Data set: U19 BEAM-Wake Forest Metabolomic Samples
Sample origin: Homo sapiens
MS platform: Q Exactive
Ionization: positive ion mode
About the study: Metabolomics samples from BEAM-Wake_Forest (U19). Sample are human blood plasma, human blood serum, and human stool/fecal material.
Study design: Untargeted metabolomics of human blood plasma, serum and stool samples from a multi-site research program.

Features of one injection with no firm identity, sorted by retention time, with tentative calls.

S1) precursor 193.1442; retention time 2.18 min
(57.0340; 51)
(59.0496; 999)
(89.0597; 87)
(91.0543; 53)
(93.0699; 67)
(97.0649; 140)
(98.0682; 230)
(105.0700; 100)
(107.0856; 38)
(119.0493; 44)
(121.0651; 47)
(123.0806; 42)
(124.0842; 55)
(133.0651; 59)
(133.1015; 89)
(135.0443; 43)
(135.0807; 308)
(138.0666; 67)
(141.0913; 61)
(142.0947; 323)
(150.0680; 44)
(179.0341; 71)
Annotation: Main product ions: 97.0649 C6H9O+, 59.0496 C3H7O+. C9H21O4+; most likely C9H20O4 as [M+H]+. No structure assigned. (p = 0.79)

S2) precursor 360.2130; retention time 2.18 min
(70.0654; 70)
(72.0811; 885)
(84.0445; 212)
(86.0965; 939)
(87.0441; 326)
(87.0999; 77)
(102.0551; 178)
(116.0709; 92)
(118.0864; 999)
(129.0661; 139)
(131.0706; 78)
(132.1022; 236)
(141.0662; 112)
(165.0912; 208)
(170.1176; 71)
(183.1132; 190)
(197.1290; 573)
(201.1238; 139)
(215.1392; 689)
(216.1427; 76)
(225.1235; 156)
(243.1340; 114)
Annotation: Assigned ions: 118.0864 C5H12NO2+, 86.0965 C5H12N+. [M+H]+ of C16H29N3O6; a weak lead is Glu-Ile-Val, CCC(C)C(NC(=O)C(N)CCC(=O)O)C(=O)NC(C(=O)O)C(C)C or something close to it. Class: Polypeptides. (p = 0.51).
Chance of each structure for C16H29N3O6 [M+H]+: Glu-Ile-Val, CCC(C)C(NC(=O)C(N)CCC(=O)O)C(=O)NC(C(=O)O)C(C)C (0.34); Glu-Leu-Val, CC(C)CC(NC(=O)C(N)CCC(=O)O)C(=O)NC(C(=O)O)C(C)C (0.09); other (0.57)

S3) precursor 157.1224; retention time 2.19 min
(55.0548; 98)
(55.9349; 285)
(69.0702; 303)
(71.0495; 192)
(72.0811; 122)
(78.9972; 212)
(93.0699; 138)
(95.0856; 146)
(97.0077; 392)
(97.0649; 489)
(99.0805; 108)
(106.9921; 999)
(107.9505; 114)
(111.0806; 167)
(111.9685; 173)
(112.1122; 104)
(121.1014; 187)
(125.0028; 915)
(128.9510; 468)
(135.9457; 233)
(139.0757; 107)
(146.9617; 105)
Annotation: Fragments: 121.1014 C9H13+, 97.0649 C6H9O+, 71.0495 C4H7O+, 69.0702 C5H9+. C9H17O2+; most likely C9H16O2 as [M+H]+. No structure assigned. Much of the strong signal is not assigned to this ion.

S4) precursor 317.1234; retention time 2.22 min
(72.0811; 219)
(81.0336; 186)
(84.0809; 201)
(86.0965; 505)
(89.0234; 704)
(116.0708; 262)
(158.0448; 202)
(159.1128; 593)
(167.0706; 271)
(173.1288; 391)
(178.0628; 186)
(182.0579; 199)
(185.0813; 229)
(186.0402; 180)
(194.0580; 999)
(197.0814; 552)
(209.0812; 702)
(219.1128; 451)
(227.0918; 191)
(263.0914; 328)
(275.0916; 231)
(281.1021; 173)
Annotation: Neutral losses: 2 H2O to 281.1021, 3 H2O to 263.0914, C5H8O4 to 185.0813. Fragments with one fitting formula: 159.1128 C7H15N2O2+, 89.0234 C3H5O3+, 86.0965 C5H12N+.

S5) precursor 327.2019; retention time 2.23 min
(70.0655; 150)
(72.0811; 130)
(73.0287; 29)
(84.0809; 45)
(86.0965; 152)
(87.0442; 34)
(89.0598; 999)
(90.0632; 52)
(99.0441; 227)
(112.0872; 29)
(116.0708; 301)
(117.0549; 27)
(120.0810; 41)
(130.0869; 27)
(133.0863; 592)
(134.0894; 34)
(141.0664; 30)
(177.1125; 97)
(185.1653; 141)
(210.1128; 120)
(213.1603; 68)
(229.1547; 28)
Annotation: Fragments with one fitting formula: 133.0863 C6H13O3+, 116.0708 C5H10NO2+, 89.0598 C4H9O2+.

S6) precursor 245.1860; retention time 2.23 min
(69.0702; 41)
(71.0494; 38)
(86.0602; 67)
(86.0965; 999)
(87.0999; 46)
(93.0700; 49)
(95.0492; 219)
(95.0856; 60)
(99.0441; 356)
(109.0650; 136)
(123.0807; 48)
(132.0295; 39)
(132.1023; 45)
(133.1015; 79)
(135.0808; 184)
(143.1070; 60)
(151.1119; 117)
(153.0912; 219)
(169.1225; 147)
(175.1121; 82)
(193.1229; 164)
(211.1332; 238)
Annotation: Fragment formulas: 99.0441 C5H7O2+, 86.0965 C5H12N+. [M+H]+ of C12H24N2O3; a weak lead is Leucylleucine, CC(C)CC(N)C(=O)NC(CC(C)C)C(=O)O or something close to it. (p = 0.63).
Chance of each structure for C12H24N2O3 [M+H]+: H-Leu-Ile-OH, CCC(C)C(NC(=O)C(N)CC(C)C)C(=O)O (0.06); Leucylleucine, CC(C)CC(N)C(=O)NC(CC(C)C)C(=O)O (0.05); other (0.89)

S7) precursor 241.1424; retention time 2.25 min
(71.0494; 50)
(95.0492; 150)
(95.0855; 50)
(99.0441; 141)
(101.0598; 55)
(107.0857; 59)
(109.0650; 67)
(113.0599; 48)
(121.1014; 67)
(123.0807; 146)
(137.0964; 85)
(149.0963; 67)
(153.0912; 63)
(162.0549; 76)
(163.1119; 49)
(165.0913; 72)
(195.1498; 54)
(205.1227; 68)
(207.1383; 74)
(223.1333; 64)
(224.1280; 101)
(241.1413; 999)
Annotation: Neutral losses: C6H10O4 to 95.0855. Fragments with one fitting formula: 123.0807 C8H11O+, 99.0441 C5H7O2+, 95.0492 C6H7O+.

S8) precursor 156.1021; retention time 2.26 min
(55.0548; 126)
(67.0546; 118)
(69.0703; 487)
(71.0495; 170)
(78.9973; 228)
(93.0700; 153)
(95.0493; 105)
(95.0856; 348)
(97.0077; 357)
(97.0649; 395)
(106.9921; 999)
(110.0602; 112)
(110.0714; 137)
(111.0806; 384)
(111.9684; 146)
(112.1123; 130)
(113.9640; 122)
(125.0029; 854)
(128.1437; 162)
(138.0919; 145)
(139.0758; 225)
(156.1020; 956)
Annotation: Fragment formulas: 97.0649 C6H9O+, 69.0703 C5H9+. C8H14NO2+; most likely C8H13NO2 as [M+H]+. No structure assigned. (p = 0.78)

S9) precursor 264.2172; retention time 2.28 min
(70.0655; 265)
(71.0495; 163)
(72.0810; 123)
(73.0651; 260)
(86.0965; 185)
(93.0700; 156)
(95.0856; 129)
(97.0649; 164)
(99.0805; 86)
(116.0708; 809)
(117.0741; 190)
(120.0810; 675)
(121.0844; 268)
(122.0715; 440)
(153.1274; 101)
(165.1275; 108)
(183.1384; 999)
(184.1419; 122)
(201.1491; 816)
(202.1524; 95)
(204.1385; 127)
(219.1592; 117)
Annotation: Main product ions: 201.1491 C11H21O3+, 183.1384 C11H19O2+, 97.0649 C6H9O+, 93.0700 C7H9+, 73.0651 C4H9O+, 71.0495 C4H7O+. Best ion formula, uncertain: C13H30NO4+. (p = 0.81)

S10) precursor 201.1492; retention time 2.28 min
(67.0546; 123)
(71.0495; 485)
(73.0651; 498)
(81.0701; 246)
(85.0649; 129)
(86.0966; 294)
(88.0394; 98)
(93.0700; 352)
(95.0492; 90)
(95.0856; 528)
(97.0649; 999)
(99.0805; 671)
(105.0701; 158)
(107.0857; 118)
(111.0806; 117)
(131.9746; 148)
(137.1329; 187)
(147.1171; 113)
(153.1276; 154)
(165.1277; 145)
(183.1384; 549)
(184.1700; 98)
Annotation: Neutral losses: H2O to 183.1384, 2 H2O to 165.1277, 3 H2O to 147.1171, CH2O2 + H2O to 137.1329. Fragments with one fitting formula: 99.0805 C6H11O+, 97.0649 C6H9O+, 95.0856 C7H11+.

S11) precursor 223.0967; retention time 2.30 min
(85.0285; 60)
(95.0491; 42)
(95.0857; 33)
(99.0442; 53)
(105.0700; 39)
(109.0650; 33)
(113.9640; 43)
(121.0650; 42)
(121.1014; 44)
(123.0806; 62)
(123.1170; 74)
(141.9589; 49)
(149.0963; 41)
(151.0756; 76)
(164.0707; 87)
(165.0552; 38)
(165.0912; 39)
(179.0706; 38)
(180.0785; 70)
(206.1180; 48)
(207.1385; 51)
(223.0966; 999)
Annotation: Fragments: 151.0756 C9H11O2+, 123.1170 C9H15+, 123.0806 C8H11O+, 85.0285 C4H5O2+. The ion is C12H15O4+. (p = 1.00)

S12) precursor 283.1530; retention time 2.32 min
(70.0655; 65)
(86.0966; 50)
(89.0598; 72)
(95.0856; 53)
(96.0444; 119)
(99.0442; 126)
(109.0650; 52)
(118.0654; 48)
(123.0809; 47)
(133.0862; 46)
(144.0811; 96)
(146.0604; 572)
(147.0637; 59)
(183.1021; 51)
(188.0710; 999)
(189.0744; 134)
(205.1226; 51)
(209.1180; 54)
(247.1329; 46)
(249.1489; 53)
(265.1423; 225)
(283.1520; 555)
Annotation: Best ion formula, uncertain: C13H24NaO5+. A better scan would help confirm this. Much of the strong signal is not assigned to this ion.

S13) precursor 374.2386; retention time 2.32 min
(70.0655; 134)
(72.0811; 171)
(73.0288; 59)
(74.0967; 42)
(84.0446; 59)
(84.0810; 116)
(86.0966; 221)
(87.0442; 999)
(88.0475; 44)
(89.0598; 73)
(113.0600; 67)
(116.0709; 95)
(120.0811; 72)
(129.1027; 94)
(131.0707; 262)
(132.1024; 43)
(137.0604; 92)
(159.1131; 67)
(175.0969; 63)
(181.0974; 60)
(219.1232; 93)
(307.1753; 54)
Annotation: Fragments with one fitting formula: 131.0707 C6H11O3+, 87.0442 C4H7O2+, 86.0966 C5H12N+.

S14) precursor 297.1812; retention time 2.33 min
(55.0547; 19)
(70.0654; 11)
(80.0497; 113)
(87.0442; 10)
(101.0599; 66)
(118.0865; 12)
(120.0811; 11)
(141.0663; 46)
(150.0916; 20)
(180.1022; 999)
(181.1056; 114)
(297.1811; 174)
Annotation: The ion is C15H25N2O4+. A better scan would help confirm this. (p = 0.92)

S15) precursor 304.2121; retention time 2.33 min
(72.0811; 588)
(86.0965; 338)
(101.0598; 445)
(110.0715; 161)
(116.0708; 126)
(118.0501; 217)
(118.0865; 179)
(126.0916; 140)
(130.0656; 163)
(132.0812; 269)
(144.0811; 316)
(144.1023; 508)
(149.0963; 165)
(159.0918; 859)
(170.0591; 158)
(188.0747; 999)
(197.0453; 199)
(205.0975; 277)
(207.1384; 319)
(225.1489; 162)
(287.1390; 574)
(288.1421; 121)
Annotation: The ion is C15H30NO5+. A better scan would help confirm this. (p = 0.97)

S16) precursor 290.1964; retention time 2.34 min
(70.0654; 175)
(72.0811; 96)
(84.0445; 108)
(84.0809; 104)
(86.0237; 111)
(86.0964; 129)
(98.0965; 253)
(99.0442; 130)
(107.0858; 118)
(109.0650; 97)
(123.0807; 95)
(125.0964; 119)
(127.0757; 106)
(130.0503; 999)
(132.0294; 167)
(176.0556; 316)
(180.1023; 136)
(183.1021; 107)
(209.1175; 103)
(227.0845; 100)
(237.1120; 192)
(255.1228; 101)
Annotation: Fragments: 176.0556 C6H10NO5+, 130.0503 C5H8NO3+, 98.0965 C6H12N+. Best ion formula, uncertain: C14H28NO5+. (p = 0.56)

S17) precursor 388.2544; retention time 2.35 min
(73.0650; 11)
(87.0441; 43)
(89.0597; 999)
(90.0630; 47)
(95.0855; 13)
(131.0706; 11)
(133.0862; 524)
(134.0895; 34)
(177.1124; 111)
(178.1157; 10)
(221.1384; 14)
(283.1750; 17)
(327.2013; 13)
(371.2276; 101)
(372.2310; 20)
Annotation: [M+NH4]+ of C16H34O9; best candidate, uncertain: Octaethylene glycol, OCCOCCOCCOCCOCCOCCOCCOCCO. Class: Organooxygen compounds. (p = 0.68).
Chance of each structure for C16H34O9 [M+NH4]+: Octaethylene glycol, OCCOCCOCCOCCOCCOCCOCCOCCO (0.68); other (0.32)

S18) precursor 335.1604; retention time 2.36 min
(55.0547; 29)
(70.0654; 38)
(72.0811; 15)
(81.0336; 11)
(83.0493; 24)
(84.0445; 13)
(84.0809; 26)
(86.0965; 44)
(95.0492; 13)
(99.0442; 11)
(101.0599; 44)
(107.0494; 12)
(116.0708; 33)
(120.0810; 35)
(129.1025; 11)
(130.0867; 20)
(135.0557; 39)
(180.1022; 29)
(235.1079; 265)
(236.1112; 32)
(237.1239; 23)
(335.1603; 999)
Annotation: Formula candidates: C17H23N2O5+ (95% of fragment height). Under C17H23N2O5+: main product ions: 235.1079 C12H15N2O3+, 135.0557 C7H7N2O+, 120.0810 C8H10N+, 101.0599 C5H9O2+, 86.0965 C5H12N+, 70.0654 C4H8N+.

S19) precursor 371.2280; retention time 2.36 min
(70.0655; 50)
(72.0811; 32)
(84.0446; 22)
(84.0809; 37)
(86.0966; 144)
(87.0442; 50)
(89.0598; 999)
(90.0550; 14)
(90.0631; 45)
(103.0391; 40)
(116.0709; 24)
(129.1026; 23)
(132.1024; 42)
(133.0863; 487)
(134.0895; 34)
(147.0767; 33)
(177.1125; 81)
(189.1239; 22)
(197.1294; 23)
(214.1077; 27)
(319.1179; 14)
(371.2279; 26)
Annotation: Fragments with one fitting formula: 133.0863 C6H13O3+, 89.0598 C4H9O2+, 86.0966 C5H12N+.

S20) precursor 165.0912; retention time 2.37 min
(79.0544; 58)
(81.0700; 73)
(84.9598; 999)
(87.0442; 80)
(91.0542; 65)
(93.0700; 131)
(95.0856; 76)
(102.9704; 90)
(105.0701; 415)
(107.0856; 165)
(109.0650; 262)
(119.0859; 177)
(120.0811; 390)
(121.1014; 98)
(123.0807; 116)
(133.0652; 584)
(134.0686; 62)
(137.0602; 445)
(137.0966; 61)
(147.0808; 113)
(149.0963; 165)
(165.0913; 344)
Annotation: Neutral losses: C2H4 to 137.0602, CH4O to 133.0652, CH2O2 to 119.0859, C2H4O2 to 105.0701. Fragments with one fitting formula: 137.0602 C8H9O2+, 120.0811 C8H10N+, 105.0701 C8H9+.

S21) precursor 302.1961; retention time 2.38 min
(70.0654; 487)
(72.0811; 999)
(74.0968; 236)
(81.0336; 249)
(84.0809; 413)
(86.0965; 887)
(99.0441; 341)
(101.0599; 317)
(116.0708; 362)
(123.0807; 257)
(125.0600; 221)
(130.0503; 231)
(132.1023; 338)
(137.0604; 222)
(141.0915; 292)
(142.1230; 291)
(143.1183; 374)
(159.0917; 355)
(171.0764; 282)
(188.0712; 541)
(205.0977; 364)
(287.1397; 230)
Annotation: Best ion formula, uncertain: C15H28NO5+. A better scan would help confirm this. (p = 0.83)

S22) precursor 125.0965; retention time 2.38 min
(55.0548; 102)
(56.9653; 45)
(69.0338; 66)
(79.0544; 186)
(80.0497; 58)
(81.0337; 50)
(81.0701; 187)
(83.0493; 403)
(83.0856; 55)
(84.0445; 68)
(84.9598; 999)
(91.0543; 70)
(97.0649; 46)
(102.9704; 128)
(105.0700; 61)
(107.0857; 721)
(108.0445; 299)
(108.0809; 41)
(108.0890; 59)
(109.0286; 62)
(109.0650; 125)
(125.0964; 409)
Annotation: Main product ions: 109.0650 C7H9O+, 107.0857 C8H11+, 83.0493 C5H7O+, 81.0701 C6H9+, 79.0544 C6H7+, 55.0548 C4H7+. C8H13O+; most likely C8H12O as [M+H]+. No structure assigned. (p = 0.75).
Chance of each structure for C8H12O [M+H]+: 3,5-Dimethyl-2-cyclohexen-1-one, CC1=CC(=O)CC(C)C1 (0.04); 3,4-dimethylcyclohex-2-en-1-one, CC1=CC(=O)CCC1C (0.04); 2,5-dimethylcyclohex-2-en-1-one, CC1=CCC(C)CC1=O (0.04); other (0.88)
